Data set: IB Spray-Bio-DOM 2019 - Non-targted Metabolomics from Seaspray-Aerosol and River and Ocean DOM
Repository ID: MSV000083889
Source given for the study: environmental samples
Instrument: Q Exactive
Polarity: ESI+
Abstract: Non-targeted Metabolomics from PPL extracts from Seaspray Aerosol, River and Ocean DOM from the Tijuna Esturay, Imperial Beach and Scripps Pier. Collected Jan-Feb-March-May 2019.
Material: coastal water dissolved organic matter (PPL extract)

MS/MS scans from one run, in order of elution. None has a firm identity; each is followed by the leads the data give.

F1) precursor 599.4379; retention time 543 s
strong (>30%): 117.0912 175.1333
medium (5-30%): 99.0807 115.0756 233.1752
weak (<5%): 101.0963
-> [M+H]+ of C30H62O11; best candidate, uncertain: PPG (10), CC(O)COC(C)COC(C)COC(C)COC(C)COC(C)COC(C)COC(C)COC(C)COC(C)CO. Class: Organooxygen compounds. (p = 0.51).
Candidates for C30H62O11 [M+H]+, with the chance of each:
- PPG (10), CC(O)COC(C)COC(C)COC(C)COC(C)COC(C)COC(C)COC(C)COC(C)COC(C)CO: 0.51
- CC(O)COC(C)COC(C)COC(C)COC(C)COCC(C)OCC(C)OCC(C)OCC(C)OCC(C)O: 0.09
- none of these: 0.40

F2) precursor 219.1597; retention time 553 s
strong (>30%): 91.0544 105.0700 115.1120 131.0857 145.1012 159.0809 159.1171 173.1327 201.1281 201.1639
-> Likely formula C11H22O4 ([M+H]+, ion C11H23O4+).

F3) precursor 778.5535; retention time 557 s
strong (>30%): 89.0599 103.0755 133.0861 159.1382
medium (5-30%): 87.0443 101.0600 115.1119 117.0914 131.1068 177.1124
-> Small ions: 159.1382 C9H19O2+, 131.1068 C7H15O2+, 117.0914 C6H13O2+, 115.1119 C7H15O+, 103.0755 C5H11O2+, 101.0600 C5H9O2+, 89.0599 C4H9O2+, 87.0443 C4H7O2+. Often a marker: 89.0599 (polyethylene glycol unit); isomers are possible.

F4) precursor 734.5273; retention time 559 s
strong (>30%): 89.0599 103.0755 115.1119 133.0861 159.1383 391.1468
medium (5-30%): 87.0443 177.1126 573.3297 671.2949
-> Tentative composition C35H76NO14+. Class: Organooxygen compounds. (p = 0.78)

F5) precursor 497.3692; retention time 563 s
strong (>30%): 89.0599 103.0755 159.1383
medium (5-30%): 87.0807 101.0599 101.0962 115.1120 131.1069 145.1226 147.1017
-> Tentative composition C25H53O9+. (p = 0.75)

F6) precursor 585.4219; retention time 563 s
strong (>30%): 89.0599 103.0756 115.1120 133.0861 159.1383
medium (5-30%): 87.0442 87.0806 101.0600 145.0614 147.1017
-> Tentative composition C29H61O11+. (p = 0.53)

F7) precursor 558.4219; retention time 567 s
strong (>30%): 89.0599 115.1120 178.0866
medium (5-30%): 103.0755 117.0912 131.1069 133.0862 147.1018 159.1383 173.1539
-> The ion is C27H60NO10+. Class: Organooxygen compounds. A better scan would help confirm this. (p = 0.91)

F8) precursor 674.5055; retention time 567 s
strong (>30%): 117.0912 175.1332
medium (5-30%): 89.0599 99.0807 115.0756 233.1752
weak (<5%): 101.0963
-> Likely PPG (11), CC(O)COC(C)COC(C)COC(C)COC(C)COC(C)COC(C)COC(C)COC(C)COC(C)COC(C)CO (C33H68O12, [M+NH4]+). (p = 0.71).
Candidates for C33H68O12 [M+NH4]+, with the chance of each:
- PPG (11), CC(O)COC(C)COC(C)COC(C)COC(C)COC(C)COC(C)COC(C)COC(C)COC(C)COC(C)CO: 0.71
- none of these: 0.29

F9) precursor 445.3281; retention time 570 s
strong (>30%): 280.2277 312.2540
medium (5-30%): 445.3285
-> Likely formula C23H44N2O6 ([M+H]+, ion C23H45N2O6+). (p = 0.89)

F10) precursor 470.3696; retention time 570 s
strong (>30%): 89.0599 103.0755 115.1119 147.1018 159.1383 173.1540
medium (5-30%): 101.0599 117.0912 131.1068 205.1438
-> Likely formula C23H48O8 ([M+NH4]+, ion C23H52NO8+). (p = 0.82)

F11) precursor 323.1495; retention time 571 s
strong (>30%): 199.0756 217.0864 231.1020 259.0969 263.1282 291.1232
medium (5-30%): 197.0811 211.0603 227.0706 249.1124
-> Losses from the precursor: CH4O to 291.1232, C2H4O2 to 263.1282. [M+H]+ of C17H22O6; a weak lead is COC(=O)CCC(C)=CCC1=C(C)C(=O)C(OC)=C(OC)C1=O or something close to it. (p = 0.51).
Candidates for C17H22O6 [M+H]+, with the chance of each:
- COC(=O)CCC(C)=CCC1=C(C)C(=O)C(OC)=C(OC)C1=O: 0.35
- COC(=O)C1CCC(C2=C(C)C(=O)C(OC)=C(OC)C2=O)CC1: 0.03
- none of these: 0.62

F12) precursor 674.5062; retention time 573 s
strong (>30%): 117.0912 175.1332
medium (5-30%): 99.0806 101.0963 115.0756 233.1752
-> Likely PPG (11), CC(O)COC(C)COC(C)COC(C)COC(C)COC(C)COC(C)COC(C)COC(C)COC(C)COC(C)CO (C33H68O12, [M+NH4]+). (p = 0.71).
Candidates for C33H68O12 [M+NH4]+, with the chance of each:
- PPG (11), CC(O)COC(C)COC(C)COC(C)COC(C)COC(C)COC(C)COC(C)COC(C)COC(C)COC(C)CO: 0.71
- none of these: 0.29

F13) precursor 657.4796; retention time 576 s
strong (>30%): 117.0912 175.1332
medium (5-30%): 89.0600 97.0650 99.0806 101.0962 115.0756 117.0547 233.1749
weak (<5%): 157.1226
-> Likely PPG (11), CC(O)COC(C)COC(C)COC(C)COC(C)COC(C)COC(C)COC(C)COC(C)COC(C)COC(C)CO (C33H68O12, [M+H]+). Class: Organooxygen compounds. (p = 0.89).
Candidates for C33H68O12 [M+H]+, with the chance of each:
- PPG (11), CC(O)COC(C)COC(C)COC(C)COC(C)COC(C)COC(C)COC(C)COC(C)COC(C)COC(C)CO: 0.89
- none of these: 0.11

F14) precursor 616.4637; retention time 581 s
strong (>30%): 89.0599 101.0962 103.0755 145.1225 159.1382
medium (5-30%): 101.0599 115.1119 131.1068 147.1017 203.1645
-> Likely formula C30H62O11 ([M+NH4]+, ion C30H66NO11+). A better scan would help confirm this. (p = 0.90)

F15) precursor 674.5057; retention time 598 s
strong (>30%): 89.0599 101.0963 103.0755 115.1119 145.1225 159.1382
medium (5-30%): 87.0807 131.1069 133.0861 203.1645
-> [M+NH4]+ of C33H68O12; a weak lead is CCCCCCCCCCCOCCOCCOCCOCCOCCOCCOCCOCCOCCOCCOCCO or something close to it. Class: Organooxygen compounds. (p = 0.51)

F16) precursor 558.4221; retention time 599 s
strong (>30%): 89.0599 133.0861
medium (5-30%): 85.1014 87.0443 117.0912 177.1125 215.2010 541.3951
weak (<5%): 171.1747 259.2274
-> [M+NH4]+ of C27H56O10; best candidate, uncertain: CCCCCCCCCOCCOCCOCCOCCOCCOCCOCCOCCOCCO. Class: Organooxygen compounds. (p = 0.70).
Candidates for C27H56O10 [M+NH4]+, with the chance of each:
- CCCCCCCCCOCCOCCOCCOCCOCCOCCOCCOCCOCCO: 0.70
- none of these: 0.30

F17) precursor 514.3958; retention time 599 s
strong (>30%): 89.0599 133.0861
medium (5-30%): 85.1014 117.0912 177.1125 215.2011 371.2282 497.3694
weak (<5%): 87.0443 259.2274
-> [M+NH4]+ of C25H52O9; best candidate, uncertain: CCCCCCCCCOCCOCCOCCOCCOCCOCCOCCOCCO. Class: Organooxygen compounds. (p = 0.65).
Candidates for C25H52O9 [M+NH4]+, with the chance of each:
- CCCCCCCCCOCCOCCOCCOCCOCCOCCOCCOCCO: 0.65
- none of these: 0.35

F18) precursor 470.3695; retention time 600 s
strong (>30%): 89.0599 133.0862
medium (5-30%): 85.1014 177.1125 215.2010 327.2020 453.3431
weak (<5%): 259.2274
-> Losses from the precursor: NH3 to 453.3431. [M+NH4]+ of C23H48O8; best candidate, uncertain: CCCCCCCCCOCCOCCOCCOCCOCCOCCOCCO. Class: Organooxygen compounds. (p = 0.62).
Candidates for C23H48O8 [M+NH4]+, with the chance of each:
- CCCCCCCCCOCCOCCOCCOCCOCCOCCOCCO: 0.62
- none of these: 0.38

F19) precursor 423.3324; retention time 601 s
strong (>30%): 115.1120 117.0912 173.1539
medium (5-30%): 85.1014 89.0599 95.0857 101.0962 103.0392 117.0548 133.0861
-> Likely formula C22H46O7 ([M+H]+, ion C22H47O7+). (p = 0.78).
Candidates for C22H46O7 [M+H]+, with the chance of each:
- CCCCOCC(C)OCC(C)OCC(C)OCC(C)OCC(C)OCC(C)O: 0.10
- CC(C)COC(C)COC(C)COC(C)COC(C)COC(C)COC(C)CO: 0.07
- CCCCOC(C)COC(C)COC(C)COC(C)COC(C)COC(C)CO: 0.06
- none of these: 0.77

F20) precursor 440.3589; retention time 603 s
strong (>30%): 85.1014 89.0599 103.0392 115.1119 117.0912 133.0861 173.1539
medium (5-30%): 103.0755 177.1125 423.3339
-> Likely formula C22H46O7 ([M+NH4]+, ion C22H50NO7+). Class: Organooxygen compounds. A better scan would help confirm this. (p = 0.92).
Candidates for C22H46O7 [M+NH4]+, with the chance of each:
- CCCCCCCCCCOCCOCCOCCOCCOCCOCCO: 0.41
- CC(C)CCCCCCCOCCOCCOCCOCCOCCOCCO: 0.05
- none of these: 0.54

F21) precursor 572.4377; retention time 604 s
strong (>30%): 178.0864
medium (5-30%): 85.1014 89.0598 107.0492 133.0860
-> The ion is C28H62NO10+. Class: Organooxygen compounds. A better scan would help confirm this. (p = 0.92)

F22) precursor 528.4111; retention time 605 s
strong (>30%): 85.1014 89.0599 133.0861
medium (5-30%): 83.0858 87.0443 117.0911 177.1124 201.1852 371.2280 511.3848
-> Losses from the precursor: NH3 to 511.3848. [M+NH4]+ of C26H54O9; a weak lead is CCCCCCCCCCOCCOCCOCCOCCOCCOCCOCCOCCO or something close to it. (p = 0.69).
Candidates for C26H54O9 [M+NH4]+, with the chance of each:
- CCCCCCCCCCOCCOCCOCCOCCOCCOCCOCCOCCO: 0.69
- none of these: 0.31

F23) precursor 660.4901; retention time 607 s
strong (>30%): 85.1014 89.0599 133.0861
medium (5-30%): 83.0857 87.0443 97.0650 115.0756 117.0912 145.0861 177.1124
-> [M+NH4]+ of C32H66O12; a weak lead is CCCCCCCCCCOCCOCCOCCOCCOCCOCCOCCOCCOCCOCCOCCO or something close to it. Class: Organooxygen compounds. (p = 0.57).
Candidates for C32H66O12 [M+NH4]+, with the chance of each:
- CCCCCCCCCCOCCOCCOCCOCCOCCOCCOCCOCCOCCOCCOCCO: 0.57
- none of these: 0.43

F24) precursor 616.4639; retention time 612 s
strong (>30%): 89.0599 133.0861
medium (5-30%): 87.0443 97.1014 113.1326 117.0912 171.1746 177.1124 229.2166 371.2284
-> [M+NH4]+ of C30H62O11; a weak lead is CCCCCCCCCCOCCOCCOCCOCCOCCOCCOCCOCCOCCOCCO or something close to it. (p = 0.58).
Candidates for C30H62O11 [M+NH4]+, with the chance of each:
- CCCCCCCCCCOCCOCCOCCOCCOCCOCCOCCOCCOCCOCCO: 0.58
- none of these: 0.42

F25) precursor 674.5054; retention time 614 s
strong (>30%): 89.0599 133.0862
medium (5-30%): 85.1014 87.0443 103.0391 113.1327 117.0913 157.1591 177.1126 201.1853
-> Likely formula C33H68O12 ([M+NH4]+, ion C33H72NO12+). Class: Organooxygen compounds. (p = 0.99).
Candidates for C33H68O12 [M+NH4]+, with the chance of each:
- CCCCCCCCOCCOCCOCCOCCOCCOCCOCCOCCOCCOCCOCCOC(C)C: 0.16
- none of these: 0.84

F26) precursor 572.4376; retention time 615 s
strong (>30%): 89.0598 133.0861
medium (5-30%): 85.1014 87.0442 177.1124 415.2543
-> [M+NH4]+ of C28H58O10; a weak lead is CCCCCCCCCCOCCOCCOCCOCCOCCOCCOCCOCCOCCO or something close to it. Class: Organooxygen compounds. (p = 0.56).
Candidates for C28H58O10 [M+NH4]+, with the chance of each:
- CCCCCCCCCCOCCOCCOCCOCCOCCOCCOCCOCCOCCO: 0.56
- CC(C)CCCCCCCOCCOCCOCCOCCOCCOCCOCCOCCOCCO: 0.03
- none of these: 0.41

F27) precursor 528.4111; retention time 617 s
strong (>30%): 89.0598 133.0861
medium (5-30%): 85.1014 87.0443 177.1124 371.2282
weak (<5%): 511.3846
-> [M+NH4]+ of C26H54O9; a weak lead is CCCCCCCCCCOCCOCCOCCOCCOCCOCCOCCOCCO or something close to it. Class: Organooxygen compounds. (p = 0.69).
Candidates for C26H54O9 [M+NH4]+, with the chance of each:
- CCCCCCCCCCOCCOCCOCCOCCOCCOCCOCCOCCO: 0.69
- none of these: 0.31

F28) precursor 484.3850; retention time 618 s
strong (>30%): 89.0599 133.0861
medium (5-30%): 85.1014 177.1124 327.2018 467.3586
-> [M+NH4]+ of C24H50O8; a weak lead is CCCCCCCCCCOCCOCCOCCOCCOCCOCCOCCO or something close to it. Class: Organooxygen compounds. (p = 0.65).
Candidates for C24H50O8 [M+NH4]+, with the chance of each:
- CCCCCCCCCCOCCOCCOCCOCCOCCOCCOCCO: 0.65
- none of these: 0.35

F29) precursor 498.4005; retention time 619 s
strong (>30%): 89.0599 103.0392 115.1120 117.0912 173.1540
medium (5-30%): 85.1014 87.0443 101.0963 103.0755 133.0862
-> Likely formula C25H52O8 ([M+NH4]+, ion C25H56NO8+). Class: Organooxygen compounds. (p = 0.87)

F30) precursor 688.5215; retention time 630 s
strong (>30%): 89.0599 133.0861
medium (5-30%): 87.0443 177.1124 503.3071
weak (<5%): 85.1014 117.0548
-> Likely formula C34H70O12 ([M+NH4]+, ion C34H74NO12+). Class: Organooxygen compounds. (p = 0.89).
Candidates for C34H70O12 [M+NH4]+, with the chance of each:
- CCCCCCCCCCCCOCCOCCOCCOCCOCCOCCOCCOCCOCCOCCOCCO: 0.36
- CCCCCCCCCCC(C)OCCOCCOCCOCCOCCOCCOCCOCCOCCOCCOCCO (in silico): 0.04
- none of these: 0.60

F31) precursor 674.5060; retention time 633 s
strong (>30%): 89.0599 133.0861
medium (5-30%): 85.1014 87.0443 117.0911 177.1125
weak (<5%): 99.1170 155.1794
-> [M+NH4]+ of C33H68O12; a weak lead is CCCCCCCCCCCOCCOCCOCCOCCOCCOCCOCCOCCOCCOCCOCCO or something close to it. (p = 0.62).
Candidates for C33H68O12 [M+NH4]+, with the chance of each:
- CCCCCCCCCCCOCCOCCOCCOCCOCCOCCOCCOCCOCCOCCOCCO: 0.62
- none of these: 0.38

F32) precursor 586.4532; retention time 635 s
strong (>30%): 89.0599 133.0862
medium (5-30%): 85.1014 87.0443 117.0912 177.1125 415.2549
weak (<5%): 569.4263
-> [M+NH4]+ of C29H60O10; a weak lead is CCCCCCCCCCCOCCOCCOCCOCCOCCOCCOCCOCCOCCO or something close to it. Class: Organooxygen compounds. (p = 0.60).
Candidates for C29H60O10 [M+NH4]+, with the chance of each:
- CCCCCCCCCCCOCCOCCOCCOCCOCCOCCOCCOCCOCCO: 0.60
- none of these: 0.40

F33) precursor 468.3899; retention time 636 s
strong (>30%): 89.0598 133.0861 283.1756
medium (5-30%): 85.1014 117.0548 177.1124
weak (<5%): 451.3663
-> Likely formula C24H50O7 ([M+NH4]+, ion C24H54NO7+). Class: Organooxygen compounds. (p = 0.83).
Candidates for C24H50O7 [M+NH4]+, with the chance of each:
- Hexaethylene glycol monododecyl ether, CCCCCCCCCCCCOCCOCCOCCOCCOCCOCCO: 0.38
- CCCCCCCCCCC(C)OCCOCCOCCOCCOCCOCCO (in silico): 0.05
- none of these: 0.57

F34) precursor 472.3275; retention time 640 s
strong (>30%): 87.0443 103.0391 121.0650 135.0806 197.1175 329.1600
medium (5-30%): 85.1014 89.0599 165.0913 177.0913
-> [M+NH4]+ of C25H42O7; a weak lead is CCCCCCCCCc1ccc(OCCOCCOCCOCCOCC(=O)O)cc1 or something close to it. (p = 0.52).
Candidates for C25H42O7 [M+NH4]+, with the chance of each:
- CCCCCCCCCc1ccc(OCCOCCOCCOCCOCC(=O)O)cc1: 0.21
- CCC(C)CCC(CC)c1ccc(OCCOCCOCCOCCOCC(=O)O)cc1: 0.09
- CCCCCCC(C)(C)c1ccc(OCCOCCOCCOCCOCC(=O)O)cc1 (in silico): 0.05
- none of these: 0.65
